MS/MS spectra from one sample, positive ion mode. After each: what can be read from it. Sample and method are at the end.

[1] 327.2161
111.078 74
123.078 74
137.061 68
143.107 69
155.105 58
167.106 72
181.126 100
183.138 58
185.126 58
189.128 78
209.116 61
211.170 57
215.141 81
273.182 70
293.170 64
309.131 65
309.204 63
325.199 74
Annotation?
Best ion formula, uncertain: C18H31O5+. This scan alone may not settle the call. Some main peaks are unassigned, so the spectrum may be mixed. Retention time: 3.3 min.

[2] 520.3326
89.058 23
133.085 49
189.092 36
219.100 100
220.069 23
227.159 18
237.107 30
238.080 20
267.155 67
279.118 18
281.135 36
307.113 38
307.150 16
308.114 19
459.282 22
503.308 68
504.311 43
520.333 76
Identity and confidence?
Best ion formula, uncertain: C22H50NO12+. Another ion of the same compound would help confirm this. Retention time: 3.1 min.

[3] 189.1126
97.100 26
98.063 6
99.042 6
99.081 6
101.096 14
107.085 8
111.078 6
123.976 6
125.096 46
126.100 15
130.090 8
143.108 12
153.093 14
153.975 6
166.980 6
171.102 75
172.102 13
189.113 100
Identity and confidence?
Likely formula C9H16O4 ([M+H]+, ion C9H17O4+). (p = 0.89). Retention time: 3.2 min.
Chance of each structure for C9H16O4 [M+H]+: 0.32 Azelaic acid, O=C(O)CCCCCCCC(=O)O | 0.68 not listed
Annotated peaks: 97.100 C7H13+ (C2H4O4 lost) | 99.081 C6H11O+ (C3H6O3 lost) | 101.096 C6H13O+ (C3H4O3 lost) | 107.085 C8H11+ (CH6O4 lost) | 125.096 C8H13O+ (CH2O2 + H2O lost) | 171.102 C9H15O3+ (H2O lost) | 189.113 precursor

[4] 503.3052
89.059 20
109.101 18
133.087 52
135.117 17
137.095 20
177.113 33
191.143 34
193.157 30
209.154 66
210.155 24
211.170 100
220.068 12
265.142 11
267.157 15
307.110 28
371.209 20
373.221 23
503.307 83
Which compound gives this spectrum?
[M+H]+ of C22H46O12; a weak lead is undecaethylene glycol, OCCOCCOCCOCCOCCOCCOCCOCCOCCOCCOCCO or something close to it. (p = 0.63). Retention time: 3.1 min.
Chance of each structure for C22H46O12 [M+H]+: 0.36 undecaethylene glycol, OCCOCCOCCOCCOCCOCCOCCOCCOCCOCCOCCO | 0.64 not listed
Annotated peaks: 89.059 C4H9O2+ | 109.101 C8H13+ | 133.087 C6H13O3+ | 135.117 C10H15+ | 137.095 C9H13O+ | 177.113 C8H17O4+ | 191.143 C13H19O+ | 209.154 C13H21O2+ | 211.170 C13H23O2+ | 265.142 C15H21O4+ | 373.221 C19H33O7+ | 503.307 precursor

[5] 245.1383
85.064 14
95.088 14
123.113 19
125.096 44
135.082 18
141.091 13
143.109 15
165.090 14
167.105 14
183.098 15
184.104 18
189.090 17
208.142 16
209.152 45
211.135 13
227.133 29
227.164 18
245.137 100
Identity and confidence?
Best ion formula, uncertain: C12H21O5+. This scan alone may not settle the call. Some main peaks are unassigned, so the spectrum may be mixed. Retention time: 3.1 min.

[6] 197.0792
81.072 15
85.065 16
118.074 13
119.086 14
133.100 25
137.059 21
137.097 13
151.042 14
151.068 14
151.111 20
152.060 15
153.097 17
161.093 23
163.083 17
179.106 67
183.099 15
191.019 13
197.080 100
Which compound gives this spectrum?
Best ion formula, uncertain: C8H14NaO4+. Another ion of the same compound would help confirm this. Some main peaks are unassigned, so the spectrum may be mixed. Retention time: 3.0 min.

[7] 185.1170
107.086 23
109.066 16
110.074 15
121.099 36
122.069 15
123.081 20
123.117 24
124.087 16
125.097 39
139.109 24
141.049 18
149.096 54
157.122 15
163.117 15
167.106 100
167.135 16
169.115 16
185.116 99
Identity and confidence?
Composition C10H17O3+; not identified further. Retention time: 3.1 min.

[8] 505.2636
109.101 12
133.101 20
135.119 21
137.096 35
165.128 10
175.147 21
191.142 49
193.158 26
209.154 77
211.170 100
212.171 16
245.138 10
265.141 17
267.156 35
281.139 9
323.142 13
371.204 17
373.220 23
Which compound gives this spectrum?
Likely formula C24H40O11 ([M+H]+, ion C24H41O11+). (p = 0.83). Retention time: 3.2 min.
Annotated peaks: 109.101 C8H13+ | 133.101 C10H13+ | 137.096 C9H13O+ | 165.128 C11H17O+ | 175.147 C13H19+ | 191.142 C13H19O+ | 193.158 C13H21O+ | 209.154 C13H21O2+ | 211.170 C13H23O2+ | 245.138 C12H21O5+ | 281.139 C15H21O5+ | 373.220 C19H33O7+

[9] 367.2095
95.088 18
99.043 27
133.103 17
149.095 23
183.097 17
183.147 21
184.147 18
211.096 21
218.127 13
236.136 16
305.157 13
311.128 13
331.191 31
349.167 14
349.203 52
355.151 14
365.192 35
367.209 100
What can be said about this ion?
Best ion formula, uncertain: C18H32NaO6+. Retention time: 3.3 min.

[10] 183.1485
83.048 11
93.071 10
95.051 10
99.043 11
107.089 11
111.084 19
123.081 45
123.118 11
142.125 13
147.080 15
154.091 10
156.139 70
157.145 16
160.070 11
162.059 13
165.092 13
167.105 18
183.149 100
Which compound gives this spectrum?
Best ion formula, uncertain: C10H19N2O+. This scan alone may not settle the call. Retention time: 3.1 min.

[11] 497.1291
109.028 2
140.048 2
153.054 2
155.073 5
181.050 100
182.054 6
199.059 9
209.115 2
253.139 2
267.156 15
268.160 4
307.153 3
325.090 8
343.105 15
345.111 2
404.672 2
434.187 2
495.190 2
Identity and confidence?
Likely formula C22H24O13 ([M+H]+, ion C22H25O13+). (p = 0.97). Retention time: 3.3 min.
Chance of each structure for C22H24O13 [M+H]+: 0.24 COc1cc(C(=O)OCC2OC(Oc3ccc(O)c(C(=O)O)c3)C(O)C(O)C2O)cc(OC)c1O | 0.76 not listed
Annotated peaks: 181.050 C9H9O4+ | 199.059 C9H11O5+ | 325.090 C15H17O8+ | 343.105 C15H19O9+

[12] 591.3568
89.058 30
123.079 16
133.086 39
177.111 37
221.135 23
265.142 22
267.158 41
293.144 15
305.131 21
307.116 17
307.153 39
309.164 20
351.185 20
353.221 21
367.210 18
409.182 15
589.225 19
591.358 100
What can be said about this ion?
Composition C26H55O14+; not identified further. This scan alone may not settle the call. Retention time: 3.3 min.

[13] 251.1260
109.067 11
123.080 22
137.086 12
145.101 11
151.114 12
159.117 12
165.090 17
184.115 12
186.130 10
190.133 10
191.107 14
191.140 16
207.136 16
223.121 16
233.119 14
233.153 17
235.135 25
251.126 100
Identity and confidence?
Best ion formula, uncertain: C12H20NaO4+. This scan alone may not settle the call. Retention time: 3.2 min.

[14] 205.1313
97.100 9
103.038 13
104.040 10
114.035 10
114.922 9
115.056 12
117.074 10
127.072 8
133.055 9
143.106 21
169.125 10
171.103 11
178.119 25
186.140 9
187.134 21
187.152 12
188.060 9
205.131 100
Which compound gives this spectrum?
Best ion formula, uncertain: C10H18N2NaO+. Another ion of the same compound would help confirm this. Retention time: 3.2 min.

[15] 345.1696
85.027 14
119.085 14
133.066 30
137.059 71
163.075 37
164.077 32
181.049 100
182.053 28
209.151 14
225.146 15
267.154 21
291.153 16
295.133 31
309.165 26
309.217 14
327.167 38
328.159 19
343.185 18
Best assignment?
Likely formula C20H24O5 ([M+H]+, ion C20H25O5+). Some main peaks are unassigned, so the spectrum may be mixed. Retention time: 3.3 min.

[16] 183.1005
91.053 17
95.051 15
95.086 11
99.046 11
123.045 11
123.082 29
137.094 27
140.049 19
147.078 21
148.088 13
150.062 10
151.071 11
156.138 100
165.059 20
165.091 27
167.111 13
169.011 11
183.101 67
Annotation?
Composition C10H15O3+; not identified further. This scan alone may not settle the call. Retention time: 3.1 min.

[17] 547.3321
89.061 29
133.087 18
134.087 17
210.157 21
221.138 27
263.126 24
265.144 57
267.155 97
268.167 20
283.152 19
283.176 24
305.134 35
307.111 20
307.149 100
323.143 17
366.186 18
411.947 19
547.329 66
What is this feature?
Best ion formula, uncertain: C24H51O13+. This scan alone may not settle the call. Some main peaks are unassigned, so the spectrum may be mixed. Retention time: 3.3 min.

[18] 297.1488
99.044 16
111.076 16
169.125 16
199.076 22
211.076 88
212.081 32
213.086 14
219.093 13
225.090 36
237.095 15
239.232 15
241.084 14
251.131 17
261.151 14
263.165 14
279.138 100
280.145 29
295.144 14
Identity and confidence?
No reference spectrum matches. Formula: undetermined. Losses from the precursor: H2O to 279.138. Retention time: 3.1 min.

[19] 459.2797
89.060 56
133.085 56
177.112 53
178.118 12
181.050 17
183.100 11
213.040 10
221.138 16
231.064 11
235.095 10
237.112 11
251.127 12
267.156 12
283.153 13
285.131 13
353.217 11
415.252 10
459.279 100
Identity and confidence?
[M+H]+ of C20H42O11, probably decaethylene glycol, OCCOCCOCCOCCOCCOCCOCCOCCOCCOCCO. Likely class: Organooxygen compounds. (p = 0.75). Retention time: 3.0 min.
Chance of each structure for C20H42O11 [M+H]+: 0.75 decaethylene glycol, OCCOCCOCCOCCOCCOCCOCCOCCOCCOCCO | 0.25 not listed
Annotated peaks: 89.060 C4H9O2+ (*CCOCCO) | 133.085 C6H13O3+ (*CCOCCOCCO) | 177.112 C8H17O4+ (*CCOCCOCCOCCO) | 181.050 C9H9O4+ | 213.040 C9H9O6+ | 221.138 C10H21O5+ (*CCOCCOCCOCCOCCO) | 237.112 C13H17O4+ | 251.127 C14H19O4+ | 353.217 C16H33O8+ (*CCOCCOCCOCCOCCOCCOCCOCCO) | 415.252 C18H39O10+ (C2H4O lost) | 459.279 precursor

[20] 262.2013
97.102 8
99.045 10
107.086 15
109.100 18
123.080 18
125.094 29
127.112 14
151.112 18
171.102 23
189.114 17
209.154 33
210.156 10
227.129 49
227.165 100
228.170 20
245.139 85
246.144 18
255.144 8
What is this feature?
Best ion formula, uncertain: C13H28NO4+. Retention time: 3.3 min.

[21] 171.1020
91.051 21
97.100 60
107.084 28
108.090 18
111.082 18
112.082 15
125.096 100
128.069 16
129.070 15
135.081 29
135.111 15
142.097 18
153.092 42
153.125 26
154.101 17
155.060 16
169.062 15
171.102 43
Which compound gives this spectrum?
Composition C9H15O3+; not identified further. Retention time: 3.2 min.

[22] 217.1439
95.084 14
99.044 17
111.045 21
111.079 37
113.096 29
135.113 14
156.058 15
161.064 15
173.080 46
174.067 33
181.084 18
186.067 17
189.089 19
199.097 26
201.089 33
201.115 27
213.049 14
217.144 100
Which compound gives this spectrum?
Best ion formula, uncertain: C11H21O4+. Some main peaks are unassigned, so the spectrum may be mixed. Retention time: 3.0 min.

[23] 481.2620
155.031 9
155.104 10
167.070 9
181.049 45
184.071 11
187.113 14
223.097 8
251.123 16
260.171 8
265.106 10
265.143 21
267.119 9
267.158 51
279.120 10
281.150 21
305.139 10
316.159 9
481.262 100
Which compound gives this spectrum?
Composition C20H42NaO11+; not identified further. Another ion of the same compound would help confirm this. Retention time: 3.1 min.

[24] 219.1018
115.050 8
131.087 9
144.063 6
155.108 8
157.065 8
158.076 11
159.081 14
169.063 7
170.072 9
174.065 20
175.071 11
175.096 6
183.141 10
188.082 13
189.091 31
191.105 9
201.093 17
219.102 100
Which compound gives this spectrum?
Composition C13H15O3+; not identified further. Retention time: 3.1 min.

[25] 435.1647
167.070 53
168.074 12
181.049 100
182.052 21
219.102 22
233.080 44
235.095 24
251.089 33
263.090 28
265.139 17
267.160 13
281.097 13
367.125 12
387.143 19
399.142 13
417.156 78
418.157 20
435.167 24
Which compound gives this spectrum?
Tentatively Ciwujiatone, COc1cc(C(=O)C2COC(c3cc(OC)c(O)c(OC)c3)C2CO)cc(OC)c1O (C22H26O9, [M+H]+). Likely class: Furanoid lignans. (p = 0.57). Retention time: 3.2 min.
Chance of each structure for C22H26O9 [M+H]+: 0.57 Ciwujiatone, COc1cc(C(=O)C2COC(c3cc(OC)c(O)c(OC)c3)C2CO)cc(OC)c1O | 0.43 not listed
Annotated peaks: 167.070 C9H11O3+ | 181.049 C9H9O4+ | 219.102 C13H15O3+ | 233.080 C13H13O4+ | 235.095 C13H15O4+ | 263.090 C14H15O5+ | 267.160 C15H23O4+ | 387.143 C21H23O7+ (CH4O2 lost) | 399.142 C22H23O7+ (2 H2O lost) | 417.156 C22H25O8+ (H2O lost) | 435.167 precursor

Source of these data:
Listed for the study as a whole: Homo sapiens, environmental samples
Acquired on: maXis
Preparation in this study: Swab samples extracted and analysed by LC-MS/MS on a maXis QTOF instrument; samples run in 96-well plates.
Sample: material: house wall surface
Title: Amazon skin and environmental samples
